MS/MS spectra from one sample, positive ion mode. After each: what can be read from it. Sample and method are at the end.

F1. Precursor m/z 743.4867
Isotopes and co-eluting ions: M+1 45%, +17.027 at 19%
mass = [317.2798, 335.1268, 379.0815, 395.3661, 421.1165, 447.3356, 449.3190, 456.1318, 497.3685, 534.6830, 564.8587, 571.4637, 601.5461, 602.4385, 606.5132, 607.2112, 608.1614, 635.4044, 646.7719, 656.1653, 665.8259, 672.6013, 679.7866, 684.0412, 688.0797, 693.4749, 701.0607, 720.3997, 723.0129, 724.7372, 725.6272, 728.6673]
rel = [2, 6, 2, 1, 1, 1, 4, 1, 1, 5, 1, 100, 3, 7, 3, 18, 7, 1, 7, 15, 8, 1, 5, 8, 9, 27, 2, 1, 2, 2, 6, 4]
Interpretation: Ion formula probably C40H72O10P+. Elutes at 2537 s. Collision energy 35.
Annotated peaks: 693.4749 C36H70O10P+

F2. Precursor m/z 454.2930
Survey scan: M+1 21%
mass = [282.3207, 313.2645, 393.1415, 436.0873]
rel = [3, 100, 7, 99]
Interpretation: Ion formula probably C21H45NO7P+. This scan alone may not settle the call. Elutes at 2558 s. Collision energy 35.

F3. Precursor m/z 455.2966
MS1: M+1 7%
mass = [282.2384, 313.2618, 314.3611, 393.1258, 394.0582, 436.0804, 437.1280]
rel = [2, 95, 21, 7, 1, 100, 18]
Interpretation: Ion formula probably C21H45NO7P+. The selected precursor is its M+1 isotope peak. Elutes at 2560 s. Collision energy 35.

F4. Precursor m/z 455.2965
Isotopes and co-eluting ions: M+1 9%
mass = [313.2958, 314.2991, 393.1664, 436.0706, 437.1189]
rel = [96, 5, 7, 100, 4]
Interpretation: Ion formula probably C21H45NO7P+. The selected precursor is its M+1 isotope peak. Elutes at 2562 s. Collision energy 35.

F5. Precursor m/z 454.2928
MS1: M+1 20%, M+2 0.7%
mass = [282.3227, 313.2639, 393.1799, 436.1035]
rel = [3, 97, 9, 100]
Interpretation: Ion formula probably C21H45NO7P+. This scan alone may not settle the call. Much of the strong signal is not assigned to this ion. Elutes at 2563 s. Collision energy 35.

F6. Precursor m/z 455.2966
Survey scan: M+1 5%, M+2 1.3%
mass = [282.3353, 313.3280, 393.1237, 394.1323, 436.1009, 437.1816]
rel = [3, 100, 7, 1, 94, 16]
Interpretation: Ion formula probably C21H45NO7P+. The selected precursor is its M+1 isotope peak. Elutes at 2565 s. Collision energy 35.

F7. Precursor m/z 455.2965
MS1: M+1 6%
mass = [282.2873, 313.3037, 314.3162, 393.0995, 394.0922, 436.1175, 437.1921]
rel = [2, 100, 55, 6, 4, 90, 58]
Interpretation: Ion formula probably C21H45NO7P+. The selected precursor is its M+1 isotope peak. Elutes at 2566 s. Collision energy 35.

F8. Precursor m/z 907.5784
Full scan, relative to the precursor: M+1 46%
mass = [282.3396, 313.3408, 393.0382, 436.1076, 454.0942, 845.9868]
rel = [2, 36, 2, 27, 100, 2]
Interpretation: Ion formula probably C42H89N2O14P2+. This ion alone may not settle the call. Elutes at 2567 s. Collision energy 35.

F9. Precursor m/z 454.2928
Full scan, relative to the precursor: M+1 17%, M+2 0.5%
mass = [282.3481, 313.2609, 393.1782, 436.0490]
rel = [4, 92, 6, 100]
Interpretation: Ion formula probably C21H45NO7P+. This scan alone may not settle the call. Much of the strong signal is not assigned to this ion. Elutes at 2568 s. Collision energy 35.

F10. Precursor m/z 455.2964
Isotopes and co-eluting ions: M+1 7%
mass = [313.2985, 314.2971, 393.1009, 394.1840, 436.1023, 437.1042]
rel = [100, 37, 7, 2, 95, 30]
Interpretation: Tentatively the lipid LPE 16:0 (C21H44NO7P, [M+H]+). The selected precursor is its M+1 isotope peak. Elutes at 2568 s. Collision energy 35.

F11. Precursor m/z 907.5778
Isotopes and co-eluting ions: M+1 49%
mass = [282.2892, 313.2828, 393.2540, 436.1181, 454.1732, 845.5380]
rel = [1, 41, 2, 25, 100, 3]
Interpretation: Ion formula probably C42H89N2O14P2+. This ion alone may not settle the call. Elutes at 2569 s. Collision energy 35.

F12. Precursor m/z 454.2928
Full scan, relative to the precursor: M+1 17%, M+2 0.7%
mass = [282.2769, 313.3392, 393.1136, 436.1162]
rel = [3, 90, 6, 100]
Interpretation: Ion formula probably C21H45NO7P+. This scan alone may not settle the call. Much of the strong signal is not assigned to this ion. Elutes at 2570 s. Collision energy 35.

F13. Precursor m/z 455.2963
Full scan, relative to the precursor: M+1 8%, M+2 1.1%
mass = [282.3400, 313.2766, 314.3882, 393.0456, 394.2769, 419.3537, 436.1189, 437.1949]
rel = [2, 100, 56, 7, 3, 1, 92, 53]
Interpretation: Ion formula probably C21H45NO7P+. The selected precursor is its M+1 isotope peak. Elutes at 2570 s. Collision energy 35.

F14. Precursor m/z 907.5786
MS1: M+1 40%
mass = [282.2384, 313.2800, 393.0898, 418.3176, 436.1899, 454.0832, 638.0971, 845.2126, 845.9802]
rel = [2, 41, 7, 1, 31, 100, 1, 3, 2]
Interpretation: Ion formula probably C42H89N2O14P2+. This ion alone may not settle the call. Elutes at 2571 s. Collision energy 35.

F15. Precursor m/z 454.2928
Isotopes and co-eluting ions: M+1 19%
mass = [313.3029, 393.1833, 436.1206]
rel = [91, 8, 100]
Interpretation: Ion formula probably C21H45NO7P+. This scan alone may not settle the call. Much of the strong signal is not assigned to this ion. Elutes at 2572 s. Collision energy 35.

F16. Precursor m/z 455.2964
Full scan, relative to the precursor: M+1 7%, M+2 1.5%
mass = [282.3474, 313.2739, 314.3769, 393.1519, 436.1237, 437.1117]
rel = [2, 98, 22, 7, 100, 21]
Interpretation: Ion formula probably C21H45NO7P+. The selected precursor is its M+1 isotope peak. Elutes at 2572 s. Collision energy 35.

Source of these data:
Species named by the depositors: Spinacia oleracea
Instrument: LTQ-FT (Thermo Fisher Scientific)
This injection: treatment: no film; tissue: leaf; cultivar: Nihon; organism: Spinacia oleracea
